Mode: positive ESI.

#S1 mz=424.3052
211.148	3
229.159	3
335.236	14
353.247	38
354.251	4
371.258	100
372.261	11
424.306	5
Fragment formulas: 371.258 C24H35O3+, 353.247 C24H33O2+, 335.236 C24H31O+. Likely 3-Dehydrocholic acid, CC(CCC(=O)O)C1CCC2C3C(O)CC4CC(=O)CCC4(C)C3CC(O)C12C or a close isomer (C24H38O5, [M+NH4]+). Class: Steroids and steroid derivatives. (p = 0.88). Elutes at 4.9 min.
Structure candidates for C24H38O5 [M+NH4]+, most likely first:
- 3-Dehydrocholic acid, CC(CCC(=O)O)C1CCC2C3C(O)CC4CC(=O)CCC4(C)C3CC(O)C12C 31%
- not listed 69%

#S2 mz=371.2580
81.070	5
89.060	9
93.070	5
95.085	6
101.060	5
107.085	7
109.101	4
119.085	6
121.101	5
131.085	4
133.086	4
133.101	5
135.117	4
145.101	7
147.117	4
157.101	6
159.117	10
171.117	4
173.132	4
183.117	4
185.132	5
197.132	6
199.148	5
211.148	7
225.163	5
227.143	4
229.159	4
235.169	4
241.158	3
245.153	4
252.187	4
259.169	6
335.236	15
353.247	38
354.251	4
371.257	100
Precursor loses H2O to 353.247, 2 H2O to 335.236. Fragment formulas: 353.247 C24H33O2+, 335.236 C24H31O+, 159.117 C12H15+, 145.101 C11H13+. C24H35O3+; most likely C24H38O5 as [M+H-2H2O]+. No structure assigned. Class: Steroids and steroid derivatives. (p = 0.77). Elutes at 4.9 min.
Structure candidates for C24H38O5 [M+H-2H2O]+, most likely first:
- CC(CCC(=O)O)C1CCC2C3C(=CC(O)C12C)C1(C)CCC(O)CC1CC3O 12%
- CC(CCC(=O)O)C1CCC2C3C(=O)C(O)C4CC(O)CCC4(C)C3CCC12C 10%
- CC(CCC(=O)O)C1CCC2C3C(O)C=C4CC(O)CCC4(C)C3C(O)CC12C 3%
- not listed 75%

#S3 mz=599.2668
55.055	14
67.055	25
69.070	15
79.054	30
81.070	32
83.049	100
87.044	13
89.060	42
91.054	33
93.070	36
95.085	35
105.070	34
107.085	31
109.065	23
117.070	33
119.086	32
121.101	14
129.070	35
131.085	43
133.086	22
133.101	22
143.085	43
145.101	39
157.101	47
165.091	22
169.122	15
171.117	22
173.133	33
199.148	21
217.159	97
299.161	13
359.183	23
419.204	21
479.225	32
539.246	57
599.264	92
Precursor loses C2H4O2 to 539.246, C6H12O6 to 419.204. Tentative composition C27H44NaO13+. This ion alone may not settle the call. (p = 0.68). Elutes at 4.9 min.

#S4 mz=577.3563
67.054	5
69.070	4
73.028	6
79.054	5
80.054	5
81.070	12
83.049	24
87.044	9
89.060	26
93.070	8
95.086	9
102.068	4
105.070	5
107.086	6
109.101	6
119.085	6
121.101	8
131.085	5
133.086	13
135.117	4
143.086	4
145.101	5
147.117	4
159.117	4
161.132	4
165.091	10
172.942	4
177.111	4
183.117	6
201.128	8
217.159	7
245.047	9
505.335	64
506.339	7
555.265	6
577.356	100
Fragments: 89.060 C4H9O2+, 83.049 C5H7O+, 81.070 C6H9+. Tentative composition C27H54NaO11+. (p = 0.68). Elutes at 4.9 min.
Structure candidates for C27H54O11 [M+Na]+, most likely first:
- CCCCCCCCOCCOCCOCCOCCOCCOCCOCCOCCOCCC(=O)O 43%
- not listed 57%

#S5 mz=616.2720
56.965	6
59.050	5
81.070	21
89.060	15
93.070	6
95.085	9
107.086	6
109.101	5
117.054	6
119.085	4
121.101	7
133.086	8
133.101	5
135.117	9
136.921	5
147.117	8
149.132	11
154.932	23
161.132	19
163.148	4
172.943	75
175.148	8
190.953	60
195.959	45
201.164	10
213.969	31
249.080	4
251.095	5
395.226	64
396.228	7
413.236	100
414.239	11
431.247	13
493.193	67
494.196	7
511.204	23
By mass alone: 161.132 C12H17+, 149.132 C11H17+, 147.117 C11H15+, 135.117 C10H15+, 121.101 C9H13+, 95.085 C7H11+, 89.060 C4H9O2+, 81.070 C6H9+. Possible markers: 89.060 (polyethylene glycol unit). Formula: undetermined. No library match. Elutes at 4.9 min.

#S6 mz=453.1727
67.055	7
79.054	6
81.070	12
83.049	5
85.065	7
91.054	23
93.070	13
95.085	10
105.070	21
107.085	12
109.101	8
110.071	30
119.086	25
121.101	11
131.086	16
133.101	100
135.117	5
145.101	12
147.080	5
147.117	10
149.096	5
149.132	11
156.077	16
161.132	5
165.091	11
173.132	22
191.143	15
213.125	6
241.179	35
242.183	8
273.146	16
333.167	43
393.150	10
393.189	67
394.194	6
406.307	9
Fragments: 333.167 C17H26NaO5+, 241.179 C14H25O3+, 173.132 C13H17+, 119.086 C9H11+, 105.070 C8H9+, 91.054 C7H7+. C20H30NaO10+; most likely C20H30O10 as [M+Na]+. No structure assigned. (p = 0.82). Elutes at 4.9 min.
Structure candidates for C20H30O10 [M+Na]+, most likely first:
- CC(=O)OC(C)CC(CC(CC1CC(OC(C)=O)CC(=O)O1)OC(C)=O)OC(C)=O 22%
- CC(=O)OCC1C(COC(C)=O)C(COC(C)=O)C(COC(C)=O)C1COC(C)=O 4%
- not listed 74%

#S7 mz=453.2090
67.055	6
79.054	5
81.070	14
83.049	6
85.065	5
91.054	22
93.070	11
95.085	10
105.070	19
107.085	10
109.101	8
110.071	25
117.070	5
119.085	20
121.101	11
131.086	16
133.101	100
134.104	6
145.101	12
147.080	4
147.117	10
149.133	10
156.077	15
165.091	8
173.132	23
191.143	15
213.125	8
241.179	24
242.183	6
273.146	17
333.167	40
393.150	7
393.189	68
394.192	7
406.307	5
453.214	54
Precursor loses C2H4O2 to 393.189, C6H12O6 to 273.146. By mass alone: 173.132 C13H17+, 145.101 C11H13+, 131.086 C10H11+, 119.085 C9H11+, 105.070 C8H9+, 93.070 C7H9+, 91.054 C7H7+, 81.070 C6H9+. Possible markers: 91.054 (benzyl or tropylium). Formula: undetermined. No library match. Elutes at 4.9 min.

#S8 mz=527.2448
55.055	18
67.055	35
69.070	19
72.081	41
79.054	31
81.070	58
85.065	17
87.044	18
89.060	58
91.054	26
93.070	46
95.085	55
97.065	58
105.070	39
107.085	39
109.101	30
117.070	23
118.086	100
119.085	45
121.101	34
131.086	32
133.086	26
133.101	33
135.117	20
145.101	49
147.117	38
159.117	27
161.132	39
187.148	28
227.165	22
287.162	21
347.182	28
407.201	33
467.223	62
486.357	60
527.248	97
Precursor loses C2H4O2 to 467.223, C6H12O6 to 347.182. By mass alone: 145.101 C11H13+, 119.085 C9H11+, 118.086 C5H12NO2+, 95.085 C7H11+, 93.070 C7H9+, 89.060 C4H9O2+, 81.070 C6H9+, 72.081 C4H10N+. Possible markers: 89.060 (polyethylene glycol unit). Formula: undetermined. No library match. Elutes at 4.9 min.

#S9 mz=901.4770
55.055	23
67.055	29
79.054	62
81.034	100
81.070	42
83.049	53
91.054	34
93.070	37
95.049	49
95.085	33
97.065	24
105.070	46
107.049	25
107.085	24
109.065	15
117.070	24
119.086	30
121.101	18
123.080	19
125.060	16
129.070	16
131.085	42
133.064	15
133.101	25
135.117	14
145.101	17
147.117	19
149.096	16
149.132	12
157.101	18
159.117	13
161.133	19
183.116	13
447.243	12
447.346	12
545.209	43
By mass alone: 131.085 C10H11+, 105.070 C8H9+, 93.070 C7H9+, 91.054 C7H7+, 83.049 C5H7O+, 81.070 C6H9+, 81.034 C5H5O+, 79.054 C6H7+. Possible markers: 91.054 (benzyl or tropylium). Formula: undetermined. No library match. Elutes at 4.9 min.

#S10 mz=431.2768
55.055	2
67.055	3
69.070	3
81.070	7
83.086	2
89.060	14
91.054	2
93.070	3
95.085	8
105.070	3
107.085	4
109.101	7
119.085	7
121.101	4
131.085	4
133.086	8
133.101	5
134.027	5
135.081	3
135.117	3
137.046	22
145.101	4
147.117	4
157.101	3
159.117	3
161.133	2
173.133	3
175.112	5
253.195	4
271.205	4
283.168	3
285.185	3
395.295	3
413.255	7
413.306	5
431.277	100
Tentative composition C24H40NaO5+. Class: Steroids and steroid derivatives. A better scan would help confirm this. (p = 0.89). Elutes at 4.9 min.

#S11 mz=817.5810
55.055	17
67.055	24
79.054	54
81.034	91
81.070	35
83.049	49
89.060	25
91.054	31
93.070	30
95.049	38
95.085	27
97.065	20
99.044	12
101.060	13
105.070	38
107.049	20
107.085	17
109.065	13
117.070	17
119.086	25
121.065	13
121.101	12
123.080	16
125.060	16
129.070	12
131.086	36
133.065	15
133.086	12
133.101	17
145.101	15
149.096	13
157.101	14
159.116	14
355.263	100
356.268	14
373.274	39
Fragment formulas: 355.263 C24H35O2+, 81.034 C5H5O+, 79.054 C6H7+. Tentative composition C48H81O10+. (p = 0.79). Elutes at 4.9 min.

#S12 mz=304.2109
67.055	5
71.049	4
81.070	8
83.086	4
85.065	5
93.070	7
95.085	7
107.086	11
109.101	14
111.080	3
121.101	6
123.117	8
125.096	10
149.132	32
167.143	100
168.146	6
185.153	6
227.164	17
Fragment formulas: 167.143 C11H19O+, 149.132 C11H17+. C15H30NO5+; most likely C15H26O5 as [M+NH4]+. No structure assigned. (p = 0.81). Elutes at 4.9 min.

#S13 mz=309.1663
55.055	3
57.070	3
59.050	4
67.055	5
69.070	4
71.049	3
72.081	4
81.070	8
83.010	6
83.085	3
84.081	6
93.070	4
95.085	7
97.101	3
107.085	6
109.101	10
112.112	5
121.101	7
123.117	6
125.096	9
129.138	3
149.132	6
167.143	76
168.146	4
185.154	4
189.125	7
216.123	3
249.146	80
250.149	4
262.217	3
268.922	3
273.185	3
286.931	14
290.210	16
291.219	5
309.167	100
Precursor loses C2H4O2 to 249.146. Tentative composition C15H26NaO5+. A better scan would help confirm this. (p = 0.71). Elutes at 4.9 min.

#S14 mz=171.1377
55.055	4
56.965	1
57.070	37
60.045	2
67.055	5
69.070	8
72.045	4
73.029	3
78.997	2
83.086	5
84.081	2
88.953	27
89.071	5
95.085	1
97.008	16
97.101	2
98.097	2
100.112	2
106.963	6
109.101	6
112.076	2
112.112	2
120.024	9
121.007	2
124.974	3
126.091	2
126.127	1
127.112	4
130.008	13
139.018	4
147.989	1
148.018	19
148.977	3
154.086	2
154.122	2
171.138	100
Main product ions: 109.101 C8H13+, 83.086 C6H11+, 69.070 C5H9+, 67.055 C5H7+, 57.070 C4H9+, 55.055 C4H7+. Composition C10H19O2+; not identified further. May be an in-source fragment. Elutes at 5.0 min.

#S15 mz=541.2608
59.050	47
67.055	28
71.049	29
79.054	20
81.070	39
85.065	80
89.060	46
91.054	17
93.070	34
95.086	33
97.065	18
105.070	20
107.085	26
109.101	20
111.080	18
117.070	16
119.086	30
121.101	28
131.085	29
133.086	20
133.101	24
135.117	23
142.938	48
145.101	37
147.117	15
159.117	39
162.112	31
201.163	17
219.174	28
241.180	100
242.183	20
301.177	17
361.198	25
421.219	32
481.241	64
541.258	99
Precursor loses C2H4O2 to 481.241, C6H12O6 to 361.198. By mass alone: 159.117 C12H15+, 145.101 C11H13+, 95.086 C7H11+, 93.070 C7H9+, 89.060 C4H9O2+, 85.065 C5H9O+, 81.070 C6H9+, 59.050 C3H7O+. Possible markers: 89.060 (polyethylene glycol unit). Ranked ion formulas (unconfirmed): C22H41N2O13+ (94% of fragment height). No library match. Elutes at 5.0 min.

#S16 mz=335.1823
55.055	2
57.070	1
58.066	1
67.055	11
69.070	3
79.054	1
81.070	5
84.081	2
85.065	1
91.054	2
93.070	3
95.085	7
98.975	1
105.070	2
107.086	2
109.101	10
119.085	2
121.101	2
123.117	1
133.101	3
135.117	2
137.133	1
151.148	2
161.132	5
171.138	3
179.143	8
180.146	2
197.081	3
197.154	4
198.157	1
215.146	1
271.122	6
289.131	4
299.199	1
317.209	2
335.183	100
By mass alone: 161.132 C12H17+, 109.101 C8H13+, 107.086 C8H11+, 95.085 C7H11+, 93.070 C7H9+, 81.070 C6H9+, 69.070 C5H9+, 67.055 C5H7+. Formula: undetermined. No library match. Elutes at 5.0 min.

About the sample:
Organism: Homo sapiens
Instrument: Q Exactive
Study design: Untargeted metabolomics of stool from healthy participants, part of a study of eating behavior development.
Extract: ethanol-water (9:1)
Method: C18 RP-UHPLC, Q Exactive, positive mode
Clinical group: healthy
Material: stool
Project: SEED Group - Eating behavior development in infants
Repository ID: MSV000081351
